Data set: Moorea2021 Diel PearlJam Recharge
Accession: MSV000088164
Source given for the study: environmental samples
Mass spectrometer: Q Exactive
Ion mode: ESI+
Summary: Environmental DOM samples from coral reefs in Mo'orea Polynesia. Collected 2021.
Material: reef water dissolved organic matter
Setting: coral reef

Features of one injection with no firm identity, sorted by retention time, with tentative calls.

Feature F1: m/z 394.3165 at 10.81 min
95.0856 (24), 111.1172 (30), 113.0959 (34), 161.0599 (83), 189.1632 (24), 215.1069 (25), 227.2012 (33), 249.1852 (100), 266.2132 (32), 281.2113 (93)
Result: C20H44NO6+; most likely C20H40O6 as [M+NH4]+. No structure assigned. This scan alone may not settle the call.
Ranked candidates for C20H40O6 [M+NH4]+: 15% 2-[2-[2-(2-hydroxyethoxy)ethoxy]ethoxy]ethyl dodecanoate, CCCCCCCCCCCC(=O)OCCOCCOCCOCCO | 85% none of these
Peak formulas, by exact mass: m/z 281.2113 C17H29O3+ | m/z 189.1632 C14H21+ | m/z 113.0959 C7H13O+ | m/z 111.1172 C8H15+ | m/z 95.0856 C7H11+

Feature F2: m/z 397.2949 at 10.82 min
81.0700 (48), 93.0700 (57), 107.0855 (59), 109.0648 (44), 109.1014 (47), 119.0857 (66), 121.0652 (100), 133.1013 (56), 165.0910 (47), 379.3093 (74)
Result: C23H41O5+; most likely C23H40O5 as [M+H]+. No structure assigned.
Peak formulas, by exact mass: m/z 165.0910 C10H13O2+ | m/z 133.1013 C10H13+ | m/z 121.0652 C8H9O+ | m/z 119.0857 C9H11+ | m/z 109.1014 C8H13+ | m/z 109.0648 C7H9O+ | m/z 107.0855 C8H11+ | m/z 93.0700 C7H9+ | m/z 81.0700 C6H9+

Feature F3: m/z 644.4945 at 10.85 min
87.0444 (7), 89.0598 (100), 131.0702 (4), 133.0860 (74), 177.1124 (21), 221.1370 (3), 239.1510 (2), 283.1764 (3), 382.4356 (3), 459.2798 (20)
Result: C32H70NO11+; most likely C32H66O11 as [M+NH4]+. No structure assigned. Class: Organooxygen compounds.
Ranked candidates for C32H66O11 [M+NH4]+: 37% CCCCCCCCCCCCOCCOCCOCCOCCOCCOCCOCCOCCOCCOCCO | 6% CC(C)CC(C)CC(CC(C)C)OCCOCCOCCOCCOCCOCCOCCOCCOCCOCCO | 4% CCCCCCCCCCC(C)OCCOCCOCCOCCOCCOCCOCCOCCOCCOCCO (in silico) | 53% none of these
Peak formulas, by exact mass: m/z 459.2798 C20H43O11+ | m/z 177.1124 C8H17O4+ | m/z 133.0860 C6H13O3+ | m/z 131.0702 C6H11O3+ | m/z 89.0598 C4H9O2+ | m/z 87.0444 C4H7O2+

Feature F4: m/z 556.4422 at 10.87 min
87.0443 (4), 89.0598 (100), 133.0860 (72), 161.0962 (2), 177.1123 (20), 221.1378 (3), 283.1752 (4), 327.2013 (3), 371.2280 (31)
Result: [M+NH4]+ of C28H58O9; probably Octaethylene glycol monododecyl ether, CCCCCCCCCCCCOCCOCCOCCOCCOCCOCCOCCOCCO or a near isomer. Class: Organooxygen compounds.
Ranked candidates for C28H58O9 [M+NH4]+: 75% Octaethylene glycol monododecyl ether, CCCCCCCCCCCCOCCOCCOCCOCCOCCOCCOCCOCCO | 25% none of these
Peak formulas, by exact mass: m/z 371.2280 C16H35O9+ | m/z 177.1123 C8H17O4+ | m/z 133.0860 C6H13O3+ | m/z 89.0598 C4H9O2+

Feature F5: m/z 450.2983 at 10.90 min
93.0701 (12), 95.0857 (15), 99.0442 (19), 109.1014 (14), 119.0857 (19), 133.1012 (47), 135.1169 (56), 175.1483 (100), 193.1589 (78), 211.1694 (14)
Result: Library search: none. Ranked ion formulas (unconfirmed): C22H45NO6P+ 0.45; C29H40NO3+ 0.13. Low-mass fragments fit 135.1169 C10H15+, 133.1012 C10H13+, 119.0857 C9H11+, 109.1014 C8H13+, 99.0442 C5H7O2+, 95.0857 C7H11+, 93.0701 C7H9+.

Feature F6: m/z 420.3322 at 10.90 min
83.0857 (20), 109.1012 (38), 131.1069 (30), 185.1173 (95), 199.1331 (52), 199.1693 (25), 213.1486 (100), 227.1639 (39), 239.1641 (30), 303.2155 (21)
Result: C22H46NO6+; most likely C22H42O6 as [M+NH4]+. No structure assigned. This scan alone may not settle the call.
Peak formulas, by exact mass: m/z 303.2155 C16H31O5+ | m/z 227.1639 C13H23O3+ | m/z 213.1486 C12H21O3+ | m/z 199.1693 C12H23O2+ | m/z 199.1331 C11H19O3+ | m/z 185.1173 C10H17O3+ | m/z 131.1069 C7H15O2+ | m/z 109.1012 C8H13+ | m/z 83.0857 C6H11+

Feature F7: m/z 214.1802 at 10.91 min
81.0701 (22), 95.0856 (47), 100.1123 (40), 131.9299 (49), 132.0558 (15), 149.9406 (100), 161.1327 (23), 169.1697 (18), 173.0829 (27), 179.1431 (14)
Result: Ion formula probably C12H24NO2+. Some main peaks are unassigned, so the spectrum may be mixed.

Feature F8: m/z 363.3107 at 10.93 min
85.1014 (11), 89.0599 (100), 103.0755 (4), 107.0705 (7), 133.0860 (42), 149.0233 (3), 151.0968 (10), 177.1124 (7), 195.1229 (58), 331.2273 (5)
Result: [M+H]+ of C20H42O5; a weak lead is 3,6,9,12-Tetraoxatetracosan-1-ol, CCCCCCCCCCCCOCCOCCOCCOCCO or something close to it. Class: Organooxygen compounds.
Ranked candidates for C20H42O5 [M+H]+: 30% 3,6,9,12-Tetraoxatetracosan-1-ol, CCCCCCCCCCCCOCCOCCOCCOCCO | 3% 2-[2-[2-[2-(3-methylundecoxy)ethoxy]ethoxy]ethoxy]ethanol, CCCCCCCCC(C)CCOCCOCCOCCOCCO | 67% none of these
Peak formulas, by exact mass: m/z 195.1229 C8H19O5+ | m/z 151.0968 C6H15O4+ | m/z 107.0705 C4H11O3+ | m/z 103.0755 C5H11O2+ | m/z 85.1014 C6H13+
